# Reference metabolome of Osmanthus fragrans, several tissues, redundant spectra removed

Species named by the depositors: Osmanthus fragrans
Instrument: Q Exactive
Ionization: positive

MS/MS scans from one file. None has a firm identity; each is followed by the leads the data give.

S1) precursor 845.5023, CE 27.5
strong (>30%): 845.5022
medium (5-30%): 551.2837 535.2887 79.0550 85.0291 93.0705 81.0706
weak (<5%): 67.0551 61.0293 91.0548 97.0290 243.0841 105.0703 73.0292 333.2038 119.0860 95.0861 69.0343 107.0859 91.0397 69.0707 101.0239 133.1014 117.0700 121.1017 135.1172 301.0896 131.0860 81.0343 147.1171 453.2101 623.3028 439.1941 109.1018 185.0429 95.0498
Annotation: Small ions: 147.1171 C11H15+, 135.1172 C10H15+, 133.1014 C10H13+, 131.0860 C10H11+, 121.1017 C9H13+, 119.0860 C9H11+, 117.0700 C9H9+, 109.1018 C8H13+, 107.0859 C8H11+, 105.0703 C8H9+, 101.0239 C4H5O3+, 97.0290 C5H5O2+, 95.0861 C7H11+, 95.0498 C6H7O+, 93.0705 C7H9+, 91.0548 C7H7+, 91.0397 C3H7O3+, 85.0291 C4H5O2+, 81.0706 C6H9+. Possible markers: 91.0548 (benzyl or tropylium).

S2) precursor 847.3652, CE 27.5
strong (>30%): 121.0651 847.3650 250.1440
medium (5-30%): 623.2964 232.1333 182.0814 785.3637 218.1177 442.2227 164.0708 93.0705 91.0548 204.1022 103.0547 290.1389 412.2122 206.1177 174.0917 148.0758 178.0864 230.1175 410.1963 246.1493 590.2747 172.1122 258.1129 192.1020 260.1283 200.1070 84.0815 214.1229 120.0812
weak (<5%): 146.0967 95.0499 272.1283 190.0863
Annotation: Small ions: 172.1122 C12H14N+, 121.0651 C8H9O+, 120.0812 C8H10N+, 103.0547 C8H7+, 93.0705 C7H9+, 91.0548 C7H7+, 84.0815 C5H10N+.

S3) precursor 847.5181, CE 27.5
strong (>30%): 847.5176 [precursor]
medium (5-30%): 67.0551 [C5H7+] 519.2934 [C27H44NaO8+] 569.2943 [C27H46NaO11+]
weak (<5%): 97.0291 [C5H5O2+] 85.0291 [C4H5O2+] 81.0706 [C6H9+] 61.0293 [C2H5O2+] 79.0549 [C6H7+] 73.0292 [C3H5O2+] 93.0704 [C7H9+] 91.0397 [C3H7O3+] 69.0343 [C4H5O+] 95.0862 [C7H11+] 91.0548 [C7H7+] 351.2147 [C18H32NaO5+] 243.0845 [C9H16NaO6+] 107.0859 [C8H11+] 109.1017 [C8H13+] 69.0706 [C5H9+] 105.0704 [C8H9+] 101.0240 [C4H5O3+] 121.1015 [C9H13+] 81.0341 [C5H5O+] 119.0858 [C9H11+] 127.0393 [C6H7O3+] 99.0448 [C5H7O2+] 131.0860 [C10H11+] 95.0498 [C6H7O+] 97.1018 [C7H13+] 109.0292 [C6H5O2+] 133.1013 [C10H13+] 135.1176 [C10H15+] 159.1173 [C12H15+] 184.0739 [C9H12O4+•] 185.0429 [C6H10NaO5+]
Annotation: C45H76NaO13+; most likely C45H76O13 as [M+Na]+. No structure assigned. (p = 0.76)

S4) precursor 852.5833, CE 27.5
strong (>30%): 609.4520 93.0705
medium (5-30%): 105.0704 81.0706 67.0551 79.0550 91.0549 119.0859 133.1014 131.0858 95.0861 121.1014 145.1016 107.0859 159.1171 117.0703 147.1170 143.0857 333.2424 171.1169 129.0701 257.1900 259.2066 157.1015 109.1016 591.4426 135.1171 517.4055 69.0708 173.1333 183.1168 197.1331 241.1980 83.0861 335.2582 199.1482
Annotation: Small ions: 173.1333 C13H17+, 171.1169 C13H15+, 159.1171 C12H15+, 157.1015 C12H13+, 147.1170 C11H15+, 145.1016 C11H13+, 143.0857 C11H11+, 135.1171 C10H15+, 133.1014 C10H13+, 131.0858 C10H11+, 129.0701 C10H9+, 121.1014 C9H13+, 119.0859 C9H11+, 117.0703 C9H9+, 109.1016 C8H13+, 107.0859 C8H11+, 105.0704 C8H9+, 95.0861 C7H11+, 93.0705 C7H9+, 91.0549 C7H7+, 83.0861 C6H11+, 79.0550 C6H7+. Possible markers: 91.0549 (benzyl or tropylium).

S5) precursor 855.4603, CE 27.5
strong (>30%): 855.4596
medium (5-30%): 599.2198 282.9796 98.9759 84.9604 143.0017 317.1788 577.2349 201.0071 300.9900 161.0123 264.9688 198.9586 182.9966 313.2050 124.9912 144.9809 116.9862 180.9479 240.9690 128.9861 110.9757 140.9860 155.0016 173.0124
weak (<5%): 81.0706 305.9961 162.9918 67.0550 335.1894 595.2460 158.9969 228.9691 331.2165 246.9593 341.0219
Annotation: Small ions: 81.0706 C6H9+.

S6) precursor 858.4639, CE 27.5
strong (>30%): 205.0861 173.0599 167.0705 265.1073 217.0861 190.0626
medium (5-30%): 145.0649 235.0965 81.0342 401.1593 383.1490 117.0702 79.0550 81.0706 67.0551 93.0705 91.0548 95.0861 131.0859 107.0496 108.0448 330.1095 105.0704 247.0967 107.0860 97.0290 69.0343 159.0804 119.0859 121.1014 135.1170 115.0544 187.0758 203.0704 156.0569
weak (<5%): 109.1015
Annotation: Small ions: 159.0804 C11H11O+, 135.1170 C10H15+, 131.0859 C10H11+, 121.1014 C9H13+, 119.0859 C9H11+, 117.0702 C9H9+, 115.0544 C9H7+, 108.0448 C6H6NO+, 107.0860 C8H11+, 107.0496 C7H7O+, 105.0704 C8H9+, 97.0290 C5H5O2+, 95.0861 C7H11+, 93.0705 C7H9+, 91.0548 C7H7+, 81.0706 C6H9+, 81.0342 C5H5O+, 79.0550 C6H7+.

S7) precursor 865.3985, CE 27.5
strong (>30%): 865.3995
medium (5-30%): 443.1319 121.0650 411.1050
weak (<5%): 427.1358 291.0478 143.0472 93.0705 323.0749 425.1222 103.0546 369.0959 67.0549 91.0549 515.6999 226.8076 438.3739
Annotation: Small ions: 121.0650 C8H9O+, 103.0546 C8H7+, 93.0705 C7H9+, 91.0549 C7H7+, 67.0549 C5H7+.

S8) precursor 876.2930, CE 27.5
strong (>30%): 163.0391 [C9H7O3+] 844.2661 [C40H46NO19+] 698.2084 [C34H36NO15+] 332.1129 [C17H18NO6+] 314.1023 [C17H16NO5+] 360.1078 [C18H18NO7+]
medium (5-30%): 75.0448 [C3H7O2+] 85.0291 [C4H5O2+] 286.0714 [C15H12NO5+] 299.0789 [C16H13NO5+•] 406.1499 [C20H24NO8+] 730.2346 [C35H40NO16+] 135.0442 [C8H7O2+] 71.0500 [C4H7O+] 317.0895 [C16H15NO6+•] 374.1237 [C19H20NO7+] 145.0285 [C9H5O2+] 167.0342 [C8H7O4+] 97.0290 [C5H5O2+] 300.0868 [C16H14NO5+] 89.0392 [C7H5+] 117.0339 [C8H5O+] 684.1937 [C33H34NO15+] 270.0767 [C15H12NO4+] 121.0650 [C8H9O+] 331.1051
weak (<5%): 876.2834 91.0549 [C7H7+] 107.0495 [C7H7O+] 298.0710 [C16H12NO5+] 271.0837 69.0344 [C4H5O+] 342.0962 325.0916 83.0499 176.0710
Annotation: Ion formula probably C41H50NO20+. (p = 0.82)

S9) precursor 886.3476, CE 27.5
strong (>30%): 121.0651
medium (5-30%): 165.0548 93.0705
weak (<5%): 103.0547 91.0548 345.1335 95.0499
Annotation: Small ions: 121.0651 C8H9O+, 93.0705 C7H9+.

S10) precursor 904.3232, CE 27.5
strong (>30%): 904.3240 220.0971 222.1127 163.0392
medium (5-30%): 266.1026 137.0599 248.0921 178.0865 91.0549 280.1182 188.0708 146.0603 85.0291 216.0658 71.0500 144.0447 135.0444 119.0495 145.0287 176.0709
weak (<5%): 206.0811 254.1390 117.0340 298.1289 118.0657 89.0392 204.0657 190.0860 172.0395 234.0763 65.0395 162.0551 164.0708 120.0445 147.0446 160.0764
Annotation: Small ions: 118.0657 C8H8N+, 91.0549 C7H7+, 89.0392 C7H5+, 85.0291 C4H5O2+. Possible markers: 91.0549 (benzyl or tropylium).

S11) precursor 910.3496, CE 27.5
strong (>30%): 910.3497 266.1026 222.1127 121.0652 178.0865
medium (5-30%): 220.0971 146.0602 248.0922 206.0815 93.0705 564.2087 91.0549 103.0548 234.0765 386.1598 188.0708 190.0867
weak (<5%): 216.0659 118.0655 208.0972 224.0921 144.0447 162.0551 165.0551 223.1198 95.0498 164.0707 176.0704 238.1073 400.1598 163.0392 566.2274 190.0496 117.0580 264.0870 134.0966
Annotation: Small ions: 121.0652 C8H9O+, 103.0548 C8H7+, 93.0705 C7H9+, 91.0549 C7H7+.

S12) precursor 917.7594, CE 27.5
strong (>30%): 457.3675 [C30H49O3+]
medium (5-30%): 95.0861 [C7H11+] 107.0859 [C8H11+] 109.1015 [C8H13+] 119.0857 [C9H11+] 121.1014 [C9H13+]
weak (<5%): 81.0705 [C6H9+] 135.1169 [C10H15+] 133.1013 [C10H13+] 439.3578 [C30H47O2+] 93.0704 175.1482 105.0704 189.1638 147.1169 458.3708 203.1793 235.1691 123.1170 161.1325 149.1326 125.0964 191.1797 221.1898 145.1013 177.1635 91.0548 67.0550 149.0961 161.0961 425.3784 79.0549 459.3755 83.0498 159.1168 173.1327
Annotation: Ion formula probably C60H101O6+. (p = 0.87)

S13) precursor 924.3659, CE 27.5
strong (>30%): 177.0547 [C10H9O3+] 325.1071 [C19H17O5+] 145.0285 [C9H5O2+] 133.0286 [C8H5O2+] 137.0598 [C8H9O2+] 355.1174 [C20H19O6+]
medium (5-30%): 201.0548 [C12H9O3+] 149.0599 [C9H9O2+] 175.0392 [C10H7O3+] 117.0338 [C8H5O+] 119.0495 [C8H7O+] 165.0549 [C9H9O3+] 147.0442 [C9H7O2+] 487.1599 [C25H27O10+] 151.0755 [C9H11O2+] 337.1079 [C20H17O5+] 871.3151 889.3275 [C47H53O17+] 91.0548 [C7H7+] 161.0599 [C10H9O2+] 150.0676 81.0342 [C5H5O+] 89.0392 [C7H5+] 179.0703 [C10H11O3+] 233.0599 [C16H9O2+] 293.0810 [C18H13O4+]
weak (<5%): 265.0860 [C17H13O3+] 162.0676 469.1499 [C25H25O9+] 231.0650 [C13H11O4+] 305.0815 517.1696 261.0558 373.1277 121.0649 205.0652
Annotation: Ion formula probably C47H58NO18+. (p = 0.58)

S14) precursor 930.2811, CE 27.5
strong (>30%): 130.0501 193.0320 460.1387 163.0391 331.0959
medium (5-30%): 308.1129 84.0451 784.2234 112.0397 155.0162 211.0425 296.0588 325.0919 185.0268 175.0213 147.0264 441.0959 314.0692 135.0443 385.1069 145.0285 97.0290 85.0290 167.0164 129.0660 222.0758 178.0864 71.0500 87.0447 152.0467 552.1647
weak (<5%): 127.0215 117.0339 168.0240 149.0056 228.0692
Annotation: Losses from the precursor: C6H10O4 to 784.2234. Small ions: 130.0501 C5H8NO3+, 129.0660 C5H9N2O2+, 112.0397 C5H6NO2+, 97.0290 C5H5O2+, 87.0447 C4H7O2+, 85.0290 C4H5O2+, 84.0451 C4H6NO+. Possible markers: 84.0451 (glutamate or glutamine fragment).

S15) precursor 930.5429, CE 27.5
strong (>30%): 85.0291 [C4H5O2+] 97.0290 [C5H5O2+] 73.0292 [C3H5O2+] 145.0497 [C6H9O4+] 115.0394 [C5H7O3+] 69.0343 [C4H5O+] 457.3682 [C30H49O3+] 127.0393 [C6H7O3+]
medium (5-30%): 439.3575 [C30H47O2+] 295.1026 [C11H19O9+] 163.0603 [C6H11O5+] 203.1796 [C15H23+] 411.3624 [C29H47O+] 95.0862 [C7H11+] 259.0815 [C11H15O7+] 191.1797 [C14H23+] 325.1130 [C12H21O10+] 133.0498 [C5H9O4+] 119.0859 [C9H11+] 241.0708 [C11H13O6+] 109.1017 [C8H13+] 189.1640 [C14H21+] 121.1015 [C9H13+] 107.0859 [C8H11+] 109.0290 [C6H5O2+] 81.0707 [C6H9+] 223.0605 [C11H11O5+] 81.0342 [C5H5O+] 133.1013 [C10H13+] 93.0704 [C7H9+] 393.3528 [C29H45+] 105.0702 [C8H9+] 215.1792 [C16H23+] 135.1172 [C10H15+] 147.1169 [C11H15+] 99.0447 [C5H7O2+]
Annotation: Tentatively CC1(C)CCC2(C(=O)O)CCC3(C)C(=CCC4C5(C)CCC(OC6OC(COC7OCC(O)C(O)C7O)C(O)C(O)C6OC6OC(CO)C(O)C(O)C6O)C(C)(C)C5CCC43C)C2C1 or a related isomer (C47H76O17, [M+NH4]+). Likely class: Prenol lipids. (p = 0.52)
